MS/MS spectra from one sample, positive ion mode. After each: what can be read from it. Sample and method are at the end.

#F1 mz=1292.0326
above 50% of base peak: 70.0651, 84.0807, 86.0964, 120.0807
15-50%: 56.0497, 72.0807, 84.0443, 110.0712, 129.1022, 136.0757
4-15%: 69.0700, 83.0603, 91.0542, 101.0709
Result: Low-mass fragments fit 136.0757 C8H10NO+, 110.0712 C5H8N3+, 101.0709 C4H9N2O+, 91.0542 C7H7+, 86.0964 C5H12N+, 84.0807 C5H10N+, 84.0443 C4H6NO+, 83.0603 C4H7N2+, 72.0807 C4H10N+, 70.0651 C4H8N+, 69.0700 C5H9+, 56.0497 C3H6N+. Possible markers: 136.0757 (tyrosine immonium), 110.0712 (histidine immonium), 86.0964 (leucine or isoleucine immonium). Retention time: 5.0 min.

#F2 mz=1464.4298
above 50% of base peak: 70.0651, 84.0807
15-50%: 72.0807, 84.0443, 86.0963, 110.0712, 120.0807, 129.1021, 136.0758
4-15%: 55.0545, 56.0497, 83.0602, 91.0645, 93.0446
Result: Low-mass fragments fit 136.0758 C8H10NO+, 110.0712 C5H8N3+, 93.0446 C5H5N2+, 86.0963 C5H12N+, 84.0807 C5H10N+, 84.0443 C4H6NO+, 83.0602 C4H7N2+, 72.0807 C4H10N+, 70.0651 C4H8N+, 56.0497 C3H6N+, 55.0545 C4H7+. Possible markers: 136.0758 (tyrosine immonium), 110.0712 (histidine immonium), 86.0963 (leucine or isoleucine immonium). Retention time: 5.0 min.

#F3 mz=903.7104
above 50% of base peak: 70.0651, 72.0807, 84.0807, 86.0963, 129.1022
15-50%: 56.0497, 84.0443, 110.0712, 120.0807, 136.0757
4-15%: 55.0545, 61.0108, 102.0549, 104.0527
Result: Low-mass fragments fit 136.0757 C8H10NO+, 110.0712 C5H8N3+, 102.0549 C4H8NO2+, 86.0963 C5H12N+, 84.0807 C5H10N+, 84.0443 C4H6NO+, 72.0807 C4H10N+, 70.0651 C4H8N+, 56.0497 C3H6N+, 55.0545 C4H7+. Possible markers: 136.0757 (tyrosine immonium), 110.0712 (histidine immonium), 86.0963 (leucine or isoleucine immonium). Retention time: 5.0 min.

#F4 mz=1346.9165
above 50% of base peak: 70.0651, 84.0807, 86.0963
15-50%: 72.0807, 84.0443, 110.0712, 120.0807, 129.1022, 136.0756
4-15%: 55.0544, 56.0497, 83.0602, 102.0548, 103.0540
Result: Low-mass fragments fit 136.0756 C8H10NO+, 110.0712 C5H8N3+, 103.0540 C8H7+, 102.0548 C4H8NO2+, 86.0963 C5H12N+, 84.0807 C5H10N+, 84.0443 C4H6NO+, 83.0602 C4H7N2+, 72.0807 C4H10N+, 70.0651 C4H8N+, 56.0497 C3H6N+, 55.0544 C4H7+. Possible markers: 136.0756 (tyrosine immonium), 110.0712 (histidine immonium), 86.0963 (leucine or isoleucine immonium). Retention time: 5.0 min.

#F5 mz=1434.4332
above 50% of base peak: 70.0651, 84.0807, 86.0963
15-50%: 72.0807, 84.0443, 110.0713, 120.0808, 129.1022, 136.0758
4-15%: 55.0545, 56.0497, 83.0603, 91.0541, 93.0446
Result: Low-mass fragments fit 136.0758 C8H10NO+, 110.0713 C5H8N3+, 93.0446 C5H5N2+, 91.0541 C7H7+, 86.0963 C5H12N+, 84.0807 C5H10N+, 84.0443 C4H6NO+, 83.0603 C4H7N2+, 72.0807 C4H10N+, 70.0651 C4H8N+, 56.0497 C3H6N+, 55.0545 C4H7+. Possible markers: 136.0758 (tyrosine immonium), 110.0713 (histidine immonium), 86.0963 (leucine or isoleucine immonium). Retention time: 5.0 min.

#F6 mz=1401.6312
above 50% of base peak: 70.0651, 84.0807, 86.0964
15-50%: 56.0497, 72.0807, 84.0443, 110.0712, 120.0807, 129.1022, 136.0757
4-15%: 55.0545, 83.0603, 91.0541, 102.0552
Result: Low-mass fragments fit 136.0757 C8H10NO+, 110.0712 C5H8N3+, 102.0552 C4H8NO2+, 91.0541 C7H7+, 86.0964 C5H12N+, 84.0807 C5H10N+, 84.0443 C4H6NO+, 83.0603 C4H7N2+, 72.0807 C4H10N+, 70.0651 C4H8N+, 56.0497 C3H6N+, 55.0545 C4H7+. Possible markers: 136.0757 (tyrosine immonium), 110.0712 (histidine immonium), 86.0964 (leucine or isoleucine immonium). Retention time: 5.0 min.

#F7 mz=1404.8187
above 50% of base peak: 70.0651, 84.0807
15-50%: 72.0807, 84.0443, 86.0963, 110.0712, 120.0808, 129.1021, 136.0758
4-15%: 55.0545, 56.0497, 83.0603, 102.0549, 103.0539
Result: Low-mass fragments fit 136.0758 C8H10NO+, 110.0712 C5H8N3+, 103.0539 C8H7+, 102.0549 C4H8NO2+, 86.0963 C5H12N+, 84.0807 C5H10N+, 84.0443 C4H6NO+, 83.0603 C4H7N2+, 72.0807 C4H10N+, 70.0651 C4H8N+, 56.0497 C3H6N+, 55.0545 C4H7+. Possible markers: 136.0758 (tyrosine immonium), 110.0712 (histidine immonium), 86.0963 (leucine or isoleucine immonium). Retention time: 5.0 min.

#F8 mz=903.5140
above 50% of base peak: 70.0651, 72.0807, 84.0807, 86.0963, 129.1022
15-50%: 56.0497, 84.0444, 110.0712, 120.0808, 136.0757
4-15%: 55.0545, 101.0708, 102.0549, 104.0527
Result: Low-mass fragments fit 136.0757 C8H10NO+, 110.0712 C5H8N3+, 102.0549 C4H8NO2+, 101.0708 C4H9N2O+, 86.0963 C5H12N+, 84.0807 C5H10N+, 84.0444 C4H6NO+, 72.0807 C4H10N+, 70.0651 C4H8N+, 56.0497 C3H6N+, 55.0545 C4H7+. Possible markers: 136.0757 (tyrosine immonium), 110.0712 (histidine immonium), 86.0963 (leucine or isoleucine immonium). Retention time: 5.0 min.

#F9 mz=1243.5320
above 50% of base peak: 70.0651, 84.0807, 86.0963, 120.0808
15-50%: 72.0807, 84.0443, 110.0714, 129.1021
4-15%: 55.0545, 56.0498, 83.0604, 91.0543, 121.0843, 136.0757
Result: Low-mass fragments fit 136.0757 C8H10NO+, 91.0543 C7H7+, 86.0963 C5H12N+, 84.0807 C5H10N+, 84.0443 C4H6NO+, 83.0604 C4H7N2+, 72.0807 C4H10N+, 70.0651 C4H8N+, 56.0498 C3H6N+, 55.0545 C4H7+. Possible markers: 86.0963 (leucine or isoleucine immonium), 84.0807 (lysine or pipecolate immonium), 84.0443 (glutamate or glutamine fragment). Retention time: 5.0 min.

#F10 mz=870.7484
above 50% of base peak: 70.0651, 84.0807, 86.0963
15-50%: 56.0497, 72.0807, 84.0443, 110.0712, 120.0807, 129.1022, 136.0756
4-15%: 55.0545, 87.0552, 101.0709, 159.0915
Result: Low-mass fragments fit 159.0915 C10H11N2+, 136.0756 C8H10NO+, 110.0712 C5H8N3+, 101.0709 C4H9N2O+, 87.0552 C3H7N2O+, 86.0963 C5H12N+, 84.0807 C5H10N+, 84.0443 C4H6NO+, 72.0807 C4H10N+, 70.0651 C4H8N+, 56.0497 C3H6N+, 55.0545 C4H7+. Possible markers: 136.0756 (tyrosine immonium), 110.0712 (histidine immonium), 86.0963 (leucine or isoleucine immonium). Retention time: 5.0 min.

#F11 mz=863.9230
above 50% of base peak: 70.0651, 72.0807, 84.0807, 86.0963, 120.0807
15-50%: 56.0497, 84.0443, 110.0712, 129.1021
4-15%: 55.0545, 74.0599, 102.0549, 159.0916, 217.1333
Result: Low-mass fragments fit 159.0916 C10H11N2+, 110.0712 C5H8N3+, 102.0549 C4H8NO2+, 86.0963 C5H12N+, 84.0807 C5H10N+, 84.0443 C4H6NO+, 74.0599 C3H8NO+, 72.0807 C4H10N+, 70.0651 C4H8N+, 56.0497 C3H6N+, 55.0545 C4H7+. Possible markers: 110.0712 (histidine immonium), 86.0963 (leucine or isoleucine immonium), 84.0807 (lysine or pipecolate immonium). Retention time: 5.0 min.

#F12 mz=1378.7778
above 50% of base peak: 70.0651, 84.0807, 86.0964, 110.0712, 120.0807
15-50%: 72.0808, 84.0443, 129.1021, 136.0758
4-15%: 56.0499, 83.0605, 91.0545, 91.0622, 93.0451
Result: Low-mass fragments fit 136.0758 C8H10NO+, 110.0712 C5H8N3+, 93.0451 C5H5N2+, 91.0545 C7H7+, 86.0964 C5H12N+, 84.0807 C5H10N+, 84.0443 C4H6NO+, 83.0605 C4H7N2+, 72.0808 C4H10N+, 70.0651 C4H8N+, 56.0499 C3H6N+. Possible markers: 136.0758 (tyrosine immonium), 110.0712 (histidine immonium), 86.0964 (leucine or isoleucine immonium). Retention time: 5.0 min.

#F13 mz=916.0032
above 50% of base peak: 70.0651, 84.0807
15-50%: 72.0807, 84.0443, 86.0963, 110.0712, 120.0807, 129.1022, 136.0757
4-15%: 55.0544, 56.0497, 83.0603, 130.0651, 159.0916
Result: Low-mass fragments fit 159.0916 C10H11N2+, 136.0757 C8H10NO+, 130.0651 C9H8N+, 110.0712 C5H8N3+, 86.0963 C5H12N+, 84.0807 C5H10N+, 84.0443 C4H6NO+, 83.0603 C4H7N2+, 72.0807 C4H10N+, 70.0651 C4H8N+, 56.0497 C3H6N+, 55.0544 C4H7+. Possible markers: 136.0757 (tyrosine immonium), 110.0712 (histidine immonium), 86.0963 (leucine or isoleucine immonium). Retention time: 5.0 min.

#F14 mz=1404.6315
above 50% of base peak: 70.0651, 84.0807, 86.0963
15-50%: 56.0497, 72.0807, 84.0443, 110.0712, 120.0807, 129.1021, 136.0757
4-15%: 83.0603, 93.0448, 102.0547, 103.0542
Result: Low-mass fragments fit 136.0757 C8H10NO+, 110.0712 C5H8N3+, 103.0542 C8H7+, 102.0547 C4H8NO2+, 93.0448 C5H5N2+, 86.0963 C5H12N+, 84.0807 C5H10N+, 84.0443 C4H6NO+, 83.0603 C4H7N2+, 72.0807 C4H10N+, 70.0651 C4H8N+, 56.0497 C3H6N+. Possible markers: 136.0757 (tyrosine immonium), 110.0712 (histidine immonium), 86.0963 (leucine or isoleucine immonium). Retention time: 5.0 min.

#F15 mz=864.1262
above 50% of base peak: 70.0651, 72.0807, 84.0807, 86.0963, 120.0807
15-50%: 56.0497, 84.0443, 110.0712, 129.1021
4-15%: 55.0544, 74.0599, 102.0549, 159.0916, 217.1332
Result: Low-mass fragments fit 159.0916 C10H11N2+, 110.0712 C5H8N3+, 102.0549 C4H8NO2+, 86.0963 C5H12N+, 84.0807 C5H10N+, 84.0443 C4H6NO+, 74.0599 C3H8NO+, 72.0807 C4H10N+, 70.0651 C4H8N+, 56.0497 C3H6N+, 55.0544 C4H7+. Possible markers: 110.0712 (histidine immonium), 86.0963 (leucine or isoleucine immonium), 84.0807 (lysine or pipecolate immonium). Retention time: 5.0 min.

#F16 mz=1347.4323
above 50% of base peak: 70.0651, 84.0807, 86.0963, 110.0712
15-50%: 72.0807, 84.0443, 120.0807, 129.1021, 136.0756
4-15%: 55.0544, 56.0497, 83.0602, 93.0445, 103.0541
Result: Low-mass fragments fit 136.0756 C8H10NO+, 110.0712 C5H8N3+, 103.0541 C8H7+, 93.0445 C5H5N2+, 86.0963 C5H12N+, 84.0807 C5H10N+, 84.0443 C4H6NO+, 83.0602 C4H7N2+, 72.0807 C4H10N+, 70.0651 C4H8N+, 56.0497 C3H6N+, 55.0544 C4H7+. Possible markers: 136.0756 (tyrosine immonium), 110.0712 (histidine immonium), 86.0963 (leucine or isoleucine immonium). Retention time: 5.0 min.

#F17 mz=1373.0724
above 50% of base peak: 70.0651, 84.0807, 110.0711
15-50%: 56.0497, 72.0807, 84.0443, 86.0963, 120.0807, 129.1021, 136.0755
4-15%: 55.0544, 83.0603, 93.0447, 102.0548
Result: Low-mass fragments fit 136.0755 C8H10NO+, 110.0711 C5H8N3+, 102.0548 C4H8NO2+, 93.0447 C5H5N2+, 86.0963 C5H12N+, 84.0807 C5H10N+, 84.0443 C4H6NO+, 83.0603 C4H7N2+, 72.0807 C4H10N+, 70.0651 C4H8N+, 56.0497 C3H6N+, 55.0544 C4H7+. Possible markers: 136.0755 (tyrosine immonium), 110.0711 (histidine immonium), 86.0963 (leucine or isoleucine immonium). Retention time: 5.0 min.

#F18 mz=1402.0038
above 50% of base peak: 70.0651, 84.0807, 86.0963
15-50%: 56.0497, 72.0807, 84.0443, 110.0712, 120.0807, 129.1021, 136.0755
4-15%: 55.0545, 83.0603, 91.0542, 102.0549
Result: Low-mass fragments fit 136.0755 C8H10NO+, 110.0712 C5H8N3+, 102.0549 C4H8NO2+, 91.0542 C7H7+, 86.0963 C5H12N+, 84.0807 C5H10N+, 84.0443 C4H6NO+, 83.0603 C4H7N2+, 72.0807 C4H10N+, 70.0651 C4H8N+, 56.0497 C3H6N+, 55.0545 C4H7+. Possible markers: 136.0755 (tyrosine immonium), 110.0712 (histidine immonium), 86.0963 (leucine or isoleucine immonium). Retention time: 5.0 min.

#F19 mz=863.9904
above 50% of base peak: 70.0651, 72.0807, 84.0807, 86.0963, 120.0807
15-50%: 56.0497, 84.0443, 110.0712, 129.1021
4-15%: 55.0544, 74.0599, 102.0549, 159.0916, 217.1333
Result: Low-mass fragments fit 159.0916 C10H11N2+, 110.0712 C5H8N3+, 102.0549 C4H8NO2+, 86.0963 C5H12N+, 84.0807 C5H10N+, 84.0443 C4H6NO+, 74.0599 C3H8NO+, 72.0807 C4H10N+, 70.0651 C4H8N+, 56.0497 C3H6N+, 55.0544 C4H7+. Possible markers: 110.0712 (histidine immonium), 86.0963 (leucine or isoleucine immonium), 84.0807 (lysine or pipecolate immonium). Retention time: 5.0 min.

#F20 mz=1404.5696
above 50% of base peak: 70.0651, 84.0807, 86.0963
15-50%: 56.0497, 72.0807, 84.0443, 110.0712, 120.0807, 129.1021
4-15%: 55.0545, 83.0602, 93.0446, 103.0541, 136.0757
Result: Low-mass fragments fit 136.0757 C8H10NO+, 110.0712 C5H8N3+, 103.0541 C8H7+, 93.0446 C5H5N2+, 86.0963 C5H12N+, 84.0807 C5H10N+, 84.0443 C4H6NO+, 83.0602 C4H7N2+, 72.0807 C4H10N+, 70.0651 C4H8N+, 56.0497 C3H6N+, 55.0545 C4H7+. Possible markers: 110.0712 (histidine immonium), 86.0963 (leucine or isoleucine immonium), 84.0807 (lysine or pipecolate immonium). Retention time: 5.0 min.

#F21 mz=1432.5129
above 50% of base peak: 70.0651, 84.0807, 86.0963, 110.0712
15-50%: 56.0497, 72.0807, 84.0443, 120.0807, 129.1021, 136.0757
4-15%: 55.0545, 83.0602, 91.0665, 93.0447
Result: Low-mass fragments fit 136.0757 C8H10NO+, 110.0712 C5H8N3+, 93.0447 C5H5N2+, 86.0963 C5H12N+, 84.0807 C5H10N+, 84.0443 C4H6NO+, 83.0602 C4H7N2+, 72.0807 C4H10N+, 70.0651 C4H8N+, 56.0497 C3H6N+, 55.0545 C4H7+. Possible markers: 136.0757 (tyrosine immonium), 110.0712 (histidine immonium), 86.0963 (leucine or isoleucine immonium). Retention time: 5.0 min.

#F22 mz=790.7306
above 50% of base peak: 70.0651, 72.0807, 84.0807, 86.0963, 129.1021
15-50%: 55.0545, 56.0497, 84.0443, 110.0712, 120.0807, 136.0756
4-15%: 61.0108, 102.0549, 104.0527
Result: Low-mass fragments fit 136.0756 C8H10NO+, 110.0712 C5H8N3+, 102.0549 C4H8NO2+, 86.0963 C5H12N+, 84.0807 C5H10N+, 84.0443 C4H6NO+, 72.0807 C4H10N+, 70.0651 C4H8N+, 56.0497 C3H6N+, 55.0545 C4H7+. Possible markers: 136.0756 (tyrosine immonium), 110.0712 (histidine immonium), 86.0963 (leucine or isoleucine immonium). Retention time: 5.0 min.

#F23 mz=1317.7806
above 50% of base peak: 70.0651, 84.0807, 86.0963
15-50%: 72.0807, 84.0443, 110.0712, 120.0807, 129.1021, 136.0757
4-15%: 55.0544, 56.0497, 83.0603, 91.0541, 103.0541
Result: Best ion formula, uncertain: C66H103N14O14+. What was isolated is the M+2 isotope of that ion. Retention time: 5.0 min.

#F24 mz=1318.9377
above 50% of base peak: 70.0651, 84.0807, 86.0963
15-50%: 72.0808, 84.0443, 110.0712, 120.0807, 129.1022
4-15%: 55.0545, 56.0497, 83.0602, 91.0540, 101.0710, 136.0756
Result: Low-mass fragments fit 136.0756 C8H10NO+, 110.0712 C5H8N3+, 101.0710 C4H9N2O+, 91.0540 C7H7+, 86.0963 C5H12N+, 84.0807 C5H10N+, 84.0443 C4H6NO+, 83.0602 C4H7N2+, 72.0808 C4H10N+, 70.0651 C4H8N+, 56.0497 C3H6N+, 55.0545 C4H7+. Possible markers: 110.0712 (histidine immonium), 86.0963 (leucine or isoleucine immonium), 84.0807 (lysine or pipecolate immonium). Retention time: 5.0 min.

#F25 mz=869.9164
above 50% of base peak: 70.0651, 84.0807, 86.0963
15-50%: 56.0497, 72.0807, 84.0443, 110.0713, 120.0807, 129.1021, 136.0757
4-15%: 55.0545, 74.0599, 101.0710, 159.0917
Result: Low-mass fragments fit 159.0917 C10H11N2+, 136.0757 C8H10NO+, 110.0713 C5H8N3+, 101.0710 C4H9N2O+, 86.0963 C5H12N+, 84.0807 C5H10N+, 84.0443 C4H6NO+, 74.0599 C3H8NO+, 72.0807 C4H10N+, 70.0651 C4H8N+, 56.0497 C3H6N+, 55.0545 C4H7+. Possible markers: 136.0757 (tyrosine immonium), 110.0713 (histidine immonium), 86.0963 (leucine or isoleucine immonium). Retention time: 5.0 min.

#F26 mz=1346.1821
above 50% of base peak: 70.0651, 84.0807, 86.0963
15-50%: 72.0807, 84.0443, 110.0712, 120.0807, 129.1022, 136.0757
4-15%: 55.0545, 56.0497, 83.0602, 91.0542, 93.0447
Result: Low-mass fragments fit 136.0757 C8H10NO+, 110.0712 C5H8N3+, 93.0447 C5H5N2+, 91.0542 C7H7+, 86.0963 C5H12N+, 84.0807 C5H10N+, 84.0443 C4H6NO+, 83.0602 C4H7N2+, 72.0807 C4H10N+, 70.0651 C4H8N+, 56.0497 C3H6N+, 55.0545 C4H7+. Possible markers: 136.0757 (tyrosine immonium), 110.0712 (histidine immonium), 86.0963 (leucine or isoleucine immonium). Retention time: 5.0 min.

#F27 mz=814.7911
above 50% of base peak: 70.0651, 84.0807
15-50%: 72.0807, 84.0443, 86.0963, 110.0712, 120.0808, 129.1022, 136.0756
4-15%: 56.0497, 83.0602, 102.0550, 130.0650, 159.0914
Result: Low-mass fragments fit 159.0914 C10H11N2+, 136.0756 C8H10NO+, 130.0650 C9H8N+, 110.0712 C5H8N3+, 102.0550 C4H8NO2+, 86.0963 C5H12N+, 84.0807 C5H10N+, 84.0443 C4H6NO+, 83.0602 C4H7N2+, 72.0807 C4H10N+, 70.0651 C4H8N+, 56.0497 C3H6N+. Possible markers: 136.0756 (tyrosine immonium), 110.0712 (histidine immonium), 86.0963 (leucine or isoleucine immonium). Retention time: 5.0 min.

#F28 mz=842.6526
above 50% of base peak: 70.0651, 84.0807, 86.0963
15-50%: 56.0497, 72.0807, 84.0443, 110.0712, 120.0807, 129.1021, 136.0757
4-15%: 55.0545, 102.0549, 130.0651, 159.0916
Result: Low-mass fragments fit 159.0916 C10H11N2+, 136.0757 C8H10NO+, 130.0651 C9H8N+, 110.0712 C5H8N3+, 102.0549 C4H8NO2+, 86.0963 C5H12N+, 84.0807 C5H10N+, 84.0443 C4H6NO+, 72.0807 C4H10N+, 70.0651 C4H8N+, 56.0497 C3H6N+, 55.0545 C4H7+. Possible markers: 136.0757 (tyrosine immonium), 110.0712 (histidine immonium), 86.0963 (leucine or isoleucine immonium). Retention time: 5.0 min.

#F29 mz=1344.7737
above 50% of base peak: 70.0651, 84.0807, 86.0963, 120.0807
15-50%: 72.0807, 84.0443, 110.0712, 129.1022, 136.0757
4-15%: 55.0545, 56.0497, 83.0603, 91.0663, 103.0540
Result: Low-mass fragments fit 136.0757 C8H10NO+, 110.0712 C5H8N3+, 103.0540 C8H7+, 86.0963 C5H12N+, 84.0807 C5H10N+, 84.0443 C4H6NO+, 83.0603 C4H7N2+, 72.0807 C4H10N+, 70.0651 C4H8N+, 56.0497 C3H6N+, 55.0545 C4H7+. Possible markers: 136.0757 (tyrosine immonium), 110.0712 (histidine immonium), 86.0963 (leucine or isoleucine immonium). Retention time: 5.0 min.

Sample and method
Species: Mus musculus
MS platform: Q Exactive
This injection: extract: 70% methanol; material: liver
Dataset: BAAT knockout mouse metabolome
Repository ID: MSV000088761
